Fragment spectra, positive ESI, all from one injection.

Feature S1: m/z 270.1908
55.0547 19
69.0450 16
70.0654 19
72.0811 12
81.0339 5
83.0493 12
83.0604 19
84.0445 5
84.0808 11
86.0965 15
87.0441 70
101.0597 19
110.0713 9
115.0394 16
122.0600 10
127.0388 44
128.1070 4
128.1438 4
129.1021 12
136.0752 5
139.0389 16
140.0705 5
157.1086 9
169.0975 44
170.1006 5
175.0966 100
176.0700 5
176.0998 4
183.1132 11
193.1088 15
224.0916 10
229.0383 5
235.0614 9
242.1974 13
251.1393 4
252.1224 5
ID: Low-mass fragments fit 83.0604 C4H7N2+, 81.0339 C5H5O+, 72.0811 C4H10N+, 70.0654 C4H8N+, 69.0450 C3H5N2+, 55.0547 C4H7+. tR 0.8 min.

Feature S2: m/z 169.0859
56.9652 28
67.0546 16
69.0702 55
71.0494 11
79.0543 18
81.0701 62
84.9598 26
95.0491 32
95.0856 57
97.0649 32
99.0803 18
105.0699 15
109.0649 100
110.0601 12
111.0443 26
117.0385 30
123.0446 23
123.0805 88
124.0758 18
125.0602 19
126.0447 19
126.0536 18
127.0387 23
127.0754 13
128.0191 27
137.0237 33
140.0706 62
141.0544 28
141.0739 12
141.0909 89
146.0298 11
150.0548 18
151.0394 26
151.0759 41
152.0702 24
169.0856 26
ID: Assigned ions: 141.0909 C8H13O2+, 123.0805 C8H11O+, 109.0649 C7H9O+. Ion C9H13O3+, likely [M+H]+ of C9H12O3; structure open. tR 0.8 min.

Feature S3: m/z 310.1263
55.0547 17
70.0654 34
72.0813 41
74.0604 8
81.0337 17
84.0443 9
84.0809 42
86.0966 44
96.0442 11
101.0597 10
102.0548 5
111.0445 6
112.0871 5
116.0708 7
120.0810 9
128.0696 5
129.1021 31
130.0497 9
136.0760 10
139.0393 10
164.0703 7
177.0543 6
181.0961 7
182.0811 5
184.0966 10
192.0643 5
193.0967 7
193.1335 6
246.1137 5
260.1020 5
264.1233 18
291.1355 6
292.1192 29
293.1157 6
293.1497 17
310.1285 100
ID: Candidate ion formulas, none certain: C13H21NNaO6+ (77% of fragment height). Low-mass fragments fit 139.0393 C7H7O3+, 136.0760 C8H10NO+, 86.0966 C5H12N+, 84.0809 C5H10N+, 81.0337 C5H5O+, 72.0813 C4H10N+, 70.0654 C4H8N+, 55.0547 C4H7+. tR 0.8 min.

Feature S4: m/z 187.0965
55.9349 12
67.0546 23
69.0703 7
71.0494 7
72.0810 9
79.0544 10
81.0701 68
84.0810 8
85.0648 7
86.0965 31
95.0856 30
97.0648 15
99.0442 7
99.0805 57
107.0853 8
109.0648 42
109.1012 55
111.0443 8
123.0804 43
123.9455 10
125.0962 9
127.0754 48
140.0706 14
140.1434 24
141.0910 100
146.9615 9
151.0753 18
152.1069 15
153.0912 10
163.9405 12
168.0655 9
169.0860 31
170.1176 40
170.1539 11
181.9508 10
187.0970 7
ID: Precursor loses H2O to 169.0860, CH2O2 to 141.0910, C2H4O2 to 127.0754, CH2O2 + H2O to 123.0804. Low-mass fragments fit 111.0443 C6H7O2+, 109.1012 C8H13+, 107.0853 C8H11+, 95.0856 C7H11+, 84.0810 C5H10N+, 81.0701 C6H9+, 79.0544 C6H7+, 67.0546 C5H7+. tR 0.8 min.

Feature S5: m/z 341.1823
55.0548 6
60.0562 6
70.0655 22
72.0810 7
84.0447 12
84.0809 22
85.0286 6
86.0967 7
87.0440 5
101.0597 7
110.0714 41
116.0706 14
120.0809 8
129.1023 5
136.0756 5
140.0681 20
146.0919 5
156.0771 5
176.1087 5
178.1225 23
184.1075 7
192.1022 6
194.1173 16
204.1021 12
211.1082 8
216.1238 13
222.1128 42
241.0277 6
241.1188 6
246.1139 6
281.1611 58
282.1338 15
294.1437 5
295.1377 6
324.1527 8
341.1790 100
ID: Candidate ion formulas, none certain: C15H25N4O5+ (91% of fragment height). The first would be C15H24N4O5 as [M+H]+. If C15H25N4O5+: main product ions: 281.1611 C13H21N4O3+, 222.1128 C12H16NO3+, 178.1225 C11H16NO+, 110.0714 C5H8N3+, 84.0809 C5H10N+, 70.0655 C4H8N+. Precursor loses C2H4O2 to 281.1611. tR 0.8 min.

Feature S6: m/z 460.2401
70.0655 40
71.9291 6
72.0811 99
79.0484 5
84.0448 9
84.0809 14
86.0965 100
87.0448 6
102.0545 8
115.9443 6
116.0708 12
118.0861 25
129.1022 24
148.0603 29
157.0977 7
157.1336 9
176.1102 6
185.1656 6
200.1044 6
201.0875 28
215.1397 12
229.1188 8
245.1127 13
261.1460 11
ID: Main product ions: 201.0875 C8H13N2O4+, 148.0603 C5H10NO4+, 118.0861 C5H12NO2+, 86.0965 C5H12N+, 72.0811 C4H10N+, 70.0655 C4H8N+. Ion C19H34N5O8+, likely [M+H]+ of C19H33N5O8; structure open. tR 0.8 min.

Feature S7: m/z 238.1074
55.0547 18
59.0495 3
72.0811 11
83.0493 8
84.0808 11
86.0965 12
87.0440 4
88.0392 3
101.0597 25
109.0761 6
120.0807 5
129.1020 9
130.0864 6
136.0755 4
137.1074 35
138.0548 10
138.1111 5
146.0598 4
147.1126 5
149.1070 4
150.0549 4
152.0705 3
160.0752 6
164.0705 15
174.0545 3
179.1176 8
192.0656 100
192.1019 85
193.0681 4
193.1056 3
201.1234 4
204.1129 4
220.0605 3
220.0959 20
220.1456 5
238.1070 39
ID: Peaks explained: 192.1019 C11H14NO2+, 192.0656 C10H10NO3+, 101.0597 C5H9O2+. Ion C12H16NO4+, likely [M+H]+ of C12H15NO4; structure open. tR 0.8 min.

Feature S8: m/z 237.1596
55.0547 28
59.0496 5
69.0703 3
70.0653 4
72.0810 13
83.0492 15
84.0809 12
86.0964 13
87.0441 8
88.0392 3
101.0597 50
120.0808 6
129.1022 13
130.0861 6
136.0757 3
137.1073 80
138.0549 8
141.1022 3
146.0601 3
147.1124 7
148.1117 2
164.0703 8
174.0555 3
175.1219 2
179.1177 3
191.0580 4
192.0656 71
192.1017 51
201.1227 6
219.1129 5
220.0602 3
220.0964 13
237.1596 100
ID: Best ion formula, uncertain: C13H21N2O2+. tR 0.9 min.

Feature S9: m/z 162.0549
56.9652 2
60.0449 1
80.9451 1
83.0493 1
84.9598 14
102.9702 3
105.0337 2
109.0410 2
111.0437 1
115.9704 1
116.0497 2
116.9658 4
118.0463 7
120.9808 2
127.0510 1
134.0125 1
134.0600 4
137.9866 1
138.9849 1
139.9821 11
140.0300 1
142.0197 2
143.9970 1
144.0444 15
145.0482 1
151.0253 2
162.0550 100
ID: Reads as magnesium adduct ion (MgC3H12N3OS+). tR 0.9 min.

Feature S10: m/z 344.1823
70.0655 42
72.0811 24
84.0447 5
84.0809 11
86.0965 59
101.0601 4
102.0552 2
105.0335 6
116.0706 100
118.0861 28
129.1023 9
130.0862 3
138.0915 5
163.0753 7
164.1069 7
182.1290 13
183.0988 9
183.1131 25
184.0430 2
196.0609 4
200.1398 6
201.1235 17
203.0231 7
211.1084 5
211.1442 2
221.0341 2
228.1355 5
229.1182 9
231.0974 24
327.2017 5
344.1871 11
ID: Fragments: 118.0861 C5H12NO2+, 116.0706 C5H10NO2+, 86.0965 C5H12N+, 70.0655 C4H8N+. Tentatively Leu-Asp-Pro, CC(C)CC(N)C(=O)NC(CC(=O)O)C(=O)N1CCCC1C(=O)O or a related isomer (C15H25N3O6, [M+H]+). tR 0.9 min.
Ranked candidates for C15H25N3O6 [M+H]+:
Leu-Asp-Pro, CC(C)CC(N)C(=O)NC(CC(=O)O)C(=O)N1CCCC1C(=O)O, p=17%
Ile-Asp-Pro, CCC(C)C(N)C(=O)NC(CC(=O)O)C(=O)N1CCCC1C(=O)O, p=6%
something else, p=77%

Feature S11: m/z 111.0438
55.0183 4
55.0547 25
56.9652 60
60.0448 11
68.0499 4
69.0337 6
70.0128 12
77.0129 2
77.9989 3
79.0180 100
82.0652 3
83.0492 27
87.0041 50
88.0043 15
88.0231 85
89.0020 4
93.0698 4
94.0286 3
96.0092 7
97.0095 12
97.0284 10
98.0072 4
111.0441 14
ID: Best ion formula, uncertain: C6H7O2+. May be an in-source fragment. Some main peaks are unassigned, so the spectrum may be mixed. tR 0.9 min.

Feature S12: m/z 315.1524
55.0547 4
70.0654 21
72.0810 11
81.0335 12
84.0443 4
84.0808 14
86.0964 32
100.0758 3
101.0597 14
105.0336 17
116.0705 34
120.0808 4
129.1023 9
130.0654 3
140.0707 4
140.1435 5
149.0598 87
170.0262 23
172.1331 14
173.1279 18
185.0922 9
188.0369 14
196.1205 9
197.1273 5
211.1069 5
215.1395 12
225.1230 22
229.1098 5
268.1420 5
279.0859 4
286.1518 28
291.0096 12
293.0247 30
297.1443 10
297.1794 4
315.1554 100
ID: Low-mass fragments fit 120.0808 C8H10N+, 116.0705 C5H10NO2+, 86.0964 C5H12N+, 84.0808 C5H10N+, 72.0810 C4H10N+, 70.0654 C4H8N+. tR 0.9 min.

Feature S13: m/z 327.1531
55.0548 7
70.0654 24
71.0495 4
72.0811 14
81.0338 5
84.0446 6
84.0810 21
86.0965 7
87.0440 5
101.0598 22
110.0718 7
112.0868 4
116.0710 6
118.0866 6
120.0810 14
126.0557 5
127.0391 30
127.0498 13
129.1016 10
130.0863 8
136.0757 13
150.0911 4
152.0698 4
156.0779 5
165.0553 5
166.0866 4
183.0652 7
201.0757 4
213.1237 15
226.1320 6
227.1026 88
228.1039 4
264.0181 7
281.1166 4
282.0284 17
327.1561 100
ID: Low-mass fragments fit 127.0498 C5H7N2O2+, 120.0810 C8H10N+, 86.0965 C5H12N+, 84.0810 C5H10N+, 84.0446 C4H6NO+, 72.0811 C4H10N+, 70.0654 C4H8N+, 55.0548 C4H7+. tR 0.9 min.

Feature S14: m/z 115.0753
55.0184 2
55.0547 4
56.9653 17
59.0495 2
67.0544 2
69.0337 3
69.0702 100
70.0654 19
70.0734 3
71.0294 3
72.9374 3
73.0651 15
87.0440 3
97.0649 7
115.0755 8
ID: Precursor loses C2H2O to 73.0651, CH2O2 to 69.0702. Low-mass fragments fit 73.0651 C4H9O+, 70.0654 C4H8N+, 69.0702 C5H9+. tR 0.9 min.

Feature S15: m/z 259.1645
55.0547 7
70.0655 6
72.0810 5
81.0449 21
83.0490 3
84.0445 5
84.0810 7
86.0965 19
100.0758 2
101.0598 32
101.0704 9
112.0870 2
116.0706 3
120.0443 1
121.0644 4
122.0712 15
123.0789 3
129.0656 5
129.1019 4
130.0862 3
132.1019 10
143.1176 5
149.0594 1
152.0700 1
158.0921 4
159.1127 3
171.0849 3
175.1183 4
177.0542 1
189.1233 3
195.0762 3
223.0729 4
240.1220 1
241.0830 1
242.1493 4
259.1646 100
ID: Assigned ions: 132.1019 C6H14NO2+, 101.0598 C5H9O2+, 86.0965 C5H12N+, 81.0449 C4H5N2+. Ion C12H23N2O4+, likely [M+H]+ of C12H22N2O4; structure open. Likely class: Carboxylic acids and derivatives. tR 0.9 min.

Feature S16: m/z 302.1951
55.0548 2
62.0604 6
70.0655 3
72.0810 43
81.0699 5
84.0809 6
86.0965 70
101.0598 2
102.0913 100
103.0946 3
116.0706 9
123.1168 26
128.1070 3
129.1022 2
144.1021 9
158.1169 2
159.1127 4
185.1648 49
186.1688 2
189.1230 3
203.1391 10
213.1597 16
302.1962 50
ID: Assigned ions: 102.0913 C5H12NO+, 86.0965 C5H12N+. Best ion formula, uncertain: C15H28NO5+. tR 0.9 min.
Ranked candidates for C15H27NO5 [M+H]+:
CC1(C)CC(OC(=O)CCC(=O)O)CC(C)(C)N1CCO, p=18%
CCON1C(C)(C)CC(OC(=O)CCC(=O)O)CC1(C)C, p=5%
something else, p=77%

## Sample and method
Source: Homo sapiens
Instrument: Q Exactive
Study design: Study assesses how swabs used for collecting fecal samples affect LC-MS metabolomics. Swab types S1, S2 and S3 were extracted with water, ethanol or methanol at different concentrations, alongside swab-free blanks and fecal dilution series.
Method: C18 RP-UHPLC Q Exactive positive
Dose: 20 mg feces
Material: feces
Study: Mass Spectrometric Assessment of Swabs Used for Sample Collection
